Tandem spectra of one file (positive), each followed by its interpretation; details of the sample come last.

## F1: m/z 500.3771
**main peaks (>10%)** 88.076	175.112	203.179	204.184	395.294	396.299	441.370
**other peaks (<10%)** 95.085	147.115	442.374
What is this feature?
Ion formula probably C31H50NO4+. (p = 0.65). Observed at 11.2 min.
Assigned peaks: 395.294 C27H39O2+; 203.179 C15H23+; 175.112 C12H15O+; 88.076 C4H10NO+

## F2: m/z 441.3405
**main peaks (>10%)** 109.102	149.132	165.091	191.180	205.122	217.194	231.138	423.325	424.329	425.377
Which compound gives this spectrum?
Likely formula C29H44O3 ([M+H]+, ion C29H45O3+). Likely class: Prenol lipids. (p = 0.76). Observed at 12.8 min.
Ranked candidates for C29H44O3 [M+H]+: Vatiquinone, CC(C)=CCCC(C)=CCCC(C)=CCCC(C)(O)CCC1=C(C)C(=O)C(C)=C(C)C1=O (0.24); 13'-hydroxy-alpha-tocotrienol, CC(=CCCC(C)=CCCC(C)=CCCC1(C)CCc2c(C)c(O)c(C)c(C)c2O1)CO (0.06); not listed (0.70)
Assigned peaks: 423.325 C29H43O2+; 231.138 C15H19O2+; 205.122 C13H17O2+; 191.180 C14H23+; 165.091 C10H13O2+; 109.102 C8H13+

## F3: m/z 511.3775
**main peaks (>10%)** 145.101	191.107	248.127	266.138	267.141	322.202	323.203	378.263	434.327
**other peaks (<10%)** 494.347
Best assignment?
Ion formula probably C28H51N2O6+. (p = 0.68). Observed at 10.7 min.
Assigned peaks: 494.347 C28H48NO6+; 434.327 C26H44NO4+; 378.263 C22H36NO4+; 322.202 C18H28NO4+; 266.138 C14H20NO4+; 248.127 C14H18NO3+; 191.107 C12H15O2+; 145.101 C11H13+

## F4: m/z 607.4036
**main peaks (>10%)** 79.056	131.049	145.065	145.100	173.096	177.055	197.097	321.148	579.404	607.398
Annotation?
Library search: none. Formula: undetermined. Precursor loses CO to 579.404. Observed at 13.5 min.

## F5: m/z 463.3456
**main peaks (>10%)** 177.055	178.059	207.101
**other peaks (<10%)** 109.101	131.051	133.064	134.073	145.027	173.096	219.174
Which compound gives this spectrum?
Ion formula probably C28H47O5+. (p = 0.61). Observed at 10.6 min.
Assigned peaks: 207.101 C12H15O3+; 177.055 C10H9O3+; 173.096 C12H13O+

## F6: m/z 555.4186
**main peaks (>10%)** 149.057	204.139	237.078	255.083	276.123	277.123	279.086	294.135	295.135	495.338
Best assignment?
Ion formula probably C34H55N2O4+. Another ion of the same compound would help confirm this. Observed at 11.0 min.

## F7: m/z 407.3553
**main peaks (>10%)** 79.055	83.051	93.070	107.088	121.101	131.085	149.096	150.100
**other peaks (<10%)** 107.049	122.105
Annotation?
Ion formula probably C26H47O3+. (p = 0.64). Observed at 13.5 min.
Assigned peaks: 149.096 C10H13O+; 131.085 C10H11+; 107.049 C7H7O+; 93.070 C7H9+; 79.055 C6H7+

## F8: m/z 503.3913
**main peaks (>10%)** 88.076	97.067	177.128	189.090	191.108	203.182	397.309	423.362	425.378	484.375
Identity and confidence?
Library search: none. Formula: undetermined. Small ions: 88.076 C4H10NO+. Observed at 12.6 min.

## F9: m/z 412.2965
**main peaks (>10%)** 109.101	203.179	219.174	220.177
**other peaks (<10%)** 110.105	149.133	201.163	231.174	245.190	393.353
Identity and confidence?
Ion formula probably C27H39O3+. What was isolated is the M+1 isotope of that ion. (p = 0.77). Observed at 11.0 min.

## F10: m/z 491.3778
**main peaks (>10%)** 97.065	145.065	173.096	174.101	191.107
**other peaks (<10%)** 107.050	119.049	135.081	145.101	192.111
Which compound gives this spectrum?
Ion formula probably C30H51O5+. (p = 0.64). Observed at 13.0 min.
Assigned peaks: 191.107 C12H15O2+; 173.096 C12H13O+; 145.101 C11H13+; 145.065 C10H9O+; 135.081 C9H11O+; 119.049 C8H7O+; 107.050 C7H7O+; 97.065 C6H9O+

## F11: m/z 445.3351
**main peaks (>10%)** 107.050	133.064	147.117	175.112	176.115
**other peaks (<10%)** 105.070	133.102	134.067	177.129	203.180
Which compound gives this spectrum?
Ion formula probably C28H45O4+. (p = 0.63). Observed at 12.6 min.
Assigned peaks: 203.180 C15H23+; 175.112 C12H15O+; 133.102 C10H13+; 133.064 C9H9O+; 107.050 C7H7O+; 105.070 C8H9+

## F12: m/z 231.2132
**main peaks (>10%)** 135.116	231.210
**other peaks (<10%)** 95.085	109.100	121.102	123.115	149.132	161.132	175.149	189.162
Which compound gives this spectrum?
The ion is C17H27+. This scan alone may not settle the call. (p = 0.98). Observed at 13.2 min.
Assigned peaks: 231.210 C17H27+ precursor; 175.149 C13H19+; 161.132 C12H17+; 95.085 C7H11+

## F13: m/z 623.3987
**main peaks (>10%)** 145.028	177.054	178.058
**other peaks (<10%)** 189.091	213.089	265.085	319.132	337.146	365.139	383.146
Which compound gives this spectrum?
Ion formula probably C38H55O7+. (p = 0.61). Observed at 13.6 min.
Ranked candidates for C38H54O7 [M+H]+: leonurusoleanolide C, COc1cc(C=CC(=O)OC2C(O)CC3(C)C4CC=C5C(O)C6(CCC5C4(C)CCC3C2(C)CO)CCC(C)(C)C6)ccc1O (0.10); not listed (0.90)
Assigned peaks: 365.139 C22H21O5+; 189.091 C12H13O2+; 177.054 C10H9O3+; 145.028 C9H5O2+

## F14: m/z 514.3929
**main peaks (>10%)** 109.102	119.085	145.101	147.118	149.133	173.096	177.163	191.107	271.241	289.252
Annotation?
Ion formula probably C32H52NO4+. (p = 0.83). Observed at 11.1 min.
Assigned peaks: 289.252 C20H33O+; 271.241 C20H31+; 191.107 C12H15O2+; 173.096 C12H13O+; 145.101 C11H13+; 119.085 C9H11+; 109.102 C8H13+

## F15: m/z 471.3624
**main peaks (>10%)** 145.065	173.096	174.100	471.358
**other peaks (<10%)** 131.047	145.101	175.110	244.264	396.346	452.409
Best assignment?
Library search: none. Formula: undetermined. Small ions: 145.101 C11H13+. Observed at 12.3 min.

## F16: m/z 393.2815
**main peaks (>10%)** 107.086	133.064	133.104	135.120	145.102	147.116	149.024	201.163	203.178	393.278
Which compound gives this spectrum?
The ion is C27H37O2+. Another ion of the same compound would help confirm this. Observed at 10.5 min.

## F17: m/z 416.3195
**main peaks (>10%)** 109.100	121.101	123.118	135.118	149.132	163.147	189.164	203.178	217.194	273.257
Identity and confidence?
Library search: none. Formula candidates: C26H42NO3+, score 0.67. Under C26H42NO3+: assigned ions: 273.257 C20H33+, 217.194 C16H25+, 189.164 C14H21+, 163.147 C12H19+, 123.118 C9H15+, 109.100 C8H13+. Observed at 13.0 min.

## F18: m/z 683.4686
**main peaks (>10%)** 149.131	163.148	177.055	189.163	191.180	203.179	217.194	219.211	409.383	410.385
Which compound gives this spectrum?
Ion formula probably C40H63N2O7+. Another ion of the same compound would help confirm this. (p = 0.72). Observed at 13.5 min.
Assigned peaks: 409.383 C30H49+; 219.211 C16H27+; 203.179 C15H23+; 191.180 C14H23+; 177.055 C10H9O3+; 163.148 C12H19+

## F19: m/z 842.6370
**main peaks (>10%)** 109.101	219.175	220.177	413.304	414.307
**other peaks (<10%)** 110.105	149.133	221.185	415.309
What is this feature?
Ion formula probably C54H84NO6+. Another ion of the same compound would help confirm this. (p = 0.83). Observed at 12.1 min.
Assigned peaks: 413.304 C27H41O3+; 219.175 C15H23O+; 109.101 C8H13+

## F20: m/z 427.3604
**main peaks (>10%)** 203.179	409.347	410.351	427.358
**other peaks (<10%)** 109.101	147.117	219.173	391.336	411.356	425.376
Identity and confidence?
Likely formula C29H46O2 ([M+H]+, ion C29H47O2+). (p = 0.82). Observed at 11.1 min.
Assigned peaks: 427.358 C29H47O2+ precursor; 409.347 C29H45O+; 391.336 C29H43+; 203.179 C15H23+; 109.101 C8H13+

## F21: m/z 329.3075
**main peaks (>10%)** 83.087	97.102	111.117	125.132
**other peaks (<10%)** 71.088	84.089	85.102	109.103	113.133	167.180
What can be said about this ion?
Ion formula probably C20H41O3+. Another ion of the same compound would help confirm this. (p = 0.89). Observed at 10.0 min.
Assigned peaks: 167.180 C12H23+; 125.132 C9H17+; 113.133 C8H17+; 111.117 C8H15+; 97.102 C7H13+; 85.102 C6H13+

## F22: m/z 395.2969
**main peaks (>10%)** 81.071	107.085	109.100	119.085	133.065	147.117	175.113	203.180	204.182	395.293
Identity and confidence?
Ion formula probably C27H39O2+. (p = 0.53). Observed at 11.0 min.
Assigned peaks: 395.293 C27H39O2+ precursor; 203.180 C15H23+; 175.113 C12H15O+; 133.065 C9H9O+; 119.085 C9H11+; 107.085 C8H11+; 81.071 C6H9+

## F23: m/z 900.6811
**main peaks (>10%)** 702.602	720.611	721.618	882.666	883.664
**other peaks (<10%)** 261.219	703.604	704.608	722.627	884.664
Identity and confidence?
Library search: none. Formula: undetermined. Precursor loses H2O to 882.666, C6H12O6 to 720.611. Observed at 10.6 min.

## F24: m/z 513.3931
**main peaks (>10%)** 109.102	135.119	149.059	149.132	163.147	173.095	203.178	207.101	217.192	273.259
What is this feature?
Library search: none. Formula: undetermined. Observed at 13.2 min.

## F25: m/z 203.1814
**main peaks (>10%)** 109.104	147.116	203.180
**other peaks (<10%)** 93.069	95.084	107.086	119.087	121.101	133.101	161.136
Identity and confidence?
The ion is C15H23+. Possibly formed in the source. Observed at 10.5 min.

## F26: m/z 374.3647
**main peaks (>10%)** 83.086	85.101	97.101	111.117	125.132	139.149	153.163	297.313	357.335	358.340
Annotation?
Likely formula C22H44O3 ([M+NH4]+, ion C22H48NO3+). (p = 0.99). Observed at 12.2 min.
Assigned peaks: 153.163 C11H21+; 139.149 C10H19+; 125.132 C9H17+; 111.117 C8H15+; 97.101 C7H13+; 85.101 C6H13+; 83.086 C6H11+

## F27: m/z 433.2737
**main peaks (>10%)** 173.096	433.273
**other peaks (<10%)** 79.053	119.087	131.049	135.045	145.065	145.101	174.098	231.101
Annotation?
Ion formula probably C27H38NaO3+. (p = 0.53). Observed at 10.4 min.
Assigned peaks: 433.273 C27H38NaO3+ precursor; 231.101 C14H15O3+; 173.096 C12H13O+; 145.101 C11H13+; 145.065 C10H9O+; 135.045 C8H7O2+; 131.049 C9H7O+; 79.053 C6H7+

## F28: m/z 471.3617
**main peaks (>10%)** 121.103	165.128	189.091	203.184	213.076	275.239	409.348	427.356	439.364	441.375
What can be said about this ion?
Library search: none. Formula: undetermined. Small ions: 165.128 C11H17O+. Observed at 11.2 min.

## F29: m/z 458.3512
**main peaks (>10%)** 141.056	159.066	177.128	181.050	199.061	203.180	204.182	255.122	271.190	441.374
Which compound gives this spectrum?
Ion formula probably C25H48NO6+. (p = 0.59). Observed at 12.4 min.
Assigned peaks: 271.190 C15H27O4+; 203.180 C15H23+; 199.061 C9H11O5+; 181.050 C9H9O4+; 177.128 C12H17O+; 141.056 C7H9O3+

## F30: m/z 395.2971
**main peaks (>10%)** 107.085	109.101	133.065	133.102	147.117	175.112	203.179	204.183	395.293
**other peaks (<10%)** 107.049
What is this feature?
Ion formula probably C27H39O2+. (p = 0.53). Observed at 11.6 min.
Assigned peaks: 395.293 C27H39O2+ precursor; 203.179 C15H23+; 175.112 C12H15O+; 133.102 C10H13+; 133.065 C9H9O+; 109.101 C8H13+; 107.085 C8H11+; 107.049 C7H7O+

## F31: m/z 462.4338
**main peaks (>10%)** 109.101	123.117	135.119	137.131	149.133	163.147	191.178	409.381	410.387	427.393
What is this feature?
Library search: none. Formula: undetermined. Precursor loses H2O + NH3 to 427.393. Small ions: 123.117 C9H15+, 109.101 C8H13+. Observed at 12.2 min.

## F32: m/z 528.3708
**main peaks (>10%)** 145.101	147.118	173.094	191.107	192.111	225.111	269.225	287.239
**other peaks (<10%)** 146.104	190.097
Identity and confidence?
Ion formula probably C32H50NO5+. (p = 0.65). Observed at 10.8 min.
Assigned peaks: 191.107 C12H15O2+; 145.101 C11H13+

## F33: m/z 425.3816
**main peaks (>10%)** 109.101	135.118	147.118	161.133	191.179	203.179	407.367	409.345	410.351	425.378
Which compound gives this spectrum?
The ion is C30H49O+. Possibly formed in the source. Observed at 10.9 min.

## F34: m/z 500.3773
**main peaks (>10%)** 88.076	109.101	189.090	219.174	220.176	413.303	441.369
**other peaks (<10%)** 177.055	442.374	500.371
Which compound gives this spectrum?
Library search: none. Formula: undetermined. Small ions: 109.101 C8H13+, 88.076 C4H10NO+. Observed at 12.1 min.

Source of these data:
Organism or sample type: Euphorbia hyssopifolia
Instrument: Maxis II q-TOF
Preparation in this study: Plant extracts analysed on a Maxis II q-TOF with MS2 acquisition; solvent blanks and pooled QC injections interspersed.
Study design: Untargeted LC-MS/MS profiling of various Euphorbia species and plant parts (stems, trunks, pools) with QC and solvent blank runs. The design compares species, with no intervention.
Material: stem
Dataset: Various plant parts
Repository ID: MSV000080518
